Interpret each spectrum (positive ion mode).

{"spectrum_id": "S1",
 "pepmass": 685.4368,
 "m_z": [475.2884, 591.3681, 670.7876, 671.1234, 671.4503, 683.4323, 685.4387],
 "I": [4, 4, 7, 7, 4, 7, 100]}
The ion is C42H63NaO4P+. This ion alone may not settle the call. Retention time: 11.9 min.

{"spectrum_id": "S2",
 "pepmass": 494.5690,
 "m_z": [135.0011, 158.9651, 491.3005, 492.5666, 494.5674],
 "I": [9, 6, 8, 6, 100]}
Tentative composition C34H72N+. A better scan would help confirm this. Retention time: 12.1 min.

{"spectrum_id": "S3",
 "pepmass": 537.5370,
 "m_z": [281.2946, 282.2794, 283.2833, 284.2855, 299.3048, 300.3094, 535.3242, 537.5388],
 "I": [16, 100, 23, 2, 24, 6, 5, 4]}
[M+H]+ of C34H68N2O2; a weak lead is N-[2-(hexadecanoylamino)ethyl]hexadecanamide, CCCCCCCCCCCCCCCC(=O)NCCNC(=O)CCCCCCCCCCCCCCC or something close to it. Retention time: 12.0 min.
Ranked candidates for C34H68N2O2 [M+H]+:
- N-[2-(hexadecanoylamino)ethyl]hexadecanamide, CCCCCCCCCCCCCCCC(=O)NCCNC(=O)CCCCCCCCCCCCCCC 68%
- none of these 32%
Fragment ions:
- m/z 281.2946 C18H37N2+
- m/z 282.2794 C18H36NO+
- m/z 299.3048 C18H39N2O+
- m/z 537.5388 C34H69N2O2+ precursor

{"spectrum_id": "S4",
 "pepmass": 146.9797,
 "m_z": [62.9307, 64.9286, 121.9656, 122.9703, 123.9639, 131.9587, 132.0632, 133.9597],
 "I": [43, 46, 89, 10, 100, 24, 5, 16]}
Reads as inorganic or metal-containing ion. Retention time: 12.7 min.

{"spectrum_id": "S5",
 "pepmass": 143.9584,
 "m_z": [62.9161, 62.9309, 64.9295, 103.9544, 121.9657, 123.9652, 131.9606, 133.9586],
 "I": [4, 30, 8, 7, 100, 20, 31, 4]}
Reads as inorganic or metal-containing ion. Retention time: 12.9 min.

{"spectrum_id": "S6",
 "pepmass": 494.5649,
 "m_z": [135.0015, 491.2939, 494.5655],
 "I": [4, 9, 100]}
Tentative composition C34H72N+. A better scan would help confirm this. Retention time: 13.0 min.

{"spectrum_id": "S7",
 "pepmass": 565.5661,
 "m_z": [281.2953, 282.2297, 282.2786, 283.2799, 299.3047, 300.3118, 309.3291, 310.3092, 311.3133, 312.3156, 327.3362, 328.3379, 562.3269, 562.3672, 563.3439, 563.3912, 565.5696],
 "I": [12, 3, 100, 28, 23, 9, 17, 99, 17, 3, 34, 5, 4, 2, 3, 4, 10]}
[M+H]+ of C36H72N2O2; a weak lead is N-[2-(hexadecanoylamino)ethyl]octadecanamide, CCCCCCCCCCCCCCCCCC(=O)NCCNC(=O)CCCCCCCCCCCCCCC or something close to it. Likely class: Fatty Acyls. Retention time: 13.1 min.
Ranked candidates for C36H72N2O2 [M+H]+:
- N-[2-(hexadecanoylamino)ethyl]octadecanamide, CCCCCCCCCCCCCCCCCC(=O)NCCNC(=O)CCCCCCCCCCCCCCC 63%
- none of these 37%
Fragment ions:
- m/z 281.2953 C18H37N2+
- m/z 282.2786 C18H36NO+
- m/z 299.3047 C18H39N2O+
- m/z 310.3092 C20H40NO+
- m/z 327.3362 C20H43N2O+
- m/z 565.5696 C36H73N2O2+ precursor

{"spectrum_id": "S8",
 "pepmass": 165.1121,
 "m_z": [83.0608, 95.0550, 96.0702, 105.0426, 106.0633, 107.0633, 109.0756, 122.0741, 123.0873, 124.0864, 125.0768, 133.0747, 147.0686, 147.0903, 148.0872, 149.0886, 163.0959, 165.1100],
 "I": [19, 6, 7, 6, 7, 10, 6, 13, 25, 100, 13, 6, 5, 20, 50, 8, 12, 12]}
Tentative composition C6H14N4Na+. The call may need more than this one scan. Retention time: 13.1 min.

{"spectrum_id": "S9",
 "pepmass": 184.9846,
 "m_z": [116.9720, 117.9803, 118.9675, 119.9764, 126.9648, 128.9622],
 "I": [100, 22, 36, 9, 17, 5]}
Reads as inorganic or metal-containing ion. Retention time: 11.3 min.

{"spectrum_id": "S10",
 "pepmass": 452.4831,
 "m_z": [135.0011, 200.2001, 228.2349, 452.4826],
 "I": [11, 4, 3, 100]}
Tentative composition C30H62NO+. Retention time: 12.2 min.

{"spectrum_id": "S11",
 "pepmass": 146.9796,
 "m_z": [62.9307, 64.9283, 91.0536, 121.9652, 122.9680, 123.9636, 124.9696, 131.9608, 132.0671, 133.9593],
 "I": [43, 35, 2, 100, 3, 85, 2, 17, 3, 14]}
Reads as inorganic or metal-containing ion. Retention time: 13.1 min.

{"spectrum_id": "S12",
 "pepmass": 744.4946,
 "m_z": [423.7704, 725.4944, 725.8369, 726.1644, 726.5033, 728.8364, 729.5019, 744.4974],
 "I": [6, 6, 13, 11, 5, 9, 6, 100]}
Tentative composition C41H72NNaO7P+. A better scan would help confirm this. Retention time: 12.8 min.

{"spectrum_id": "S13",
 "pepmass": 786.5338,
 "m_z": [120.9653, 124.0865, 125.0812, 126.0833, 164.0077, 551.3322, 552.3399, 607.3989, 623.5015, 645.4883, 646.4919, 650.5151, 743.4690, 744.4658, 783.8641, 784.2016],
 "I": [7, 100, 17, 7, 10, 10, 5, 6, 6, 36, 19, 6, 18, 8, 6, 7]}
By mass alone: 125.0812 C5H9N4+, 124.0865 C6H10N3+. Retention time: 11.9 min.

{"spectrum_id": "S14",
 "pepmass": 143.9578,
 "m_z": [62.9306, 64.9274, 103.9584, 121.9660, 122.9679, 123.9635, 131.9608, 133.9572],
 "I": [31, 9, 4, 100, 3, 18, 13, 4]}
Reads as inorganic or metal-containing ion. Retention time: 12.1 min.

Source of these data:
Source given for the study: food metagenome
Acquired on: maXis
This injection: method: dilution 5x; material: herring 22
Title: GFOP - subsets - Qemistree
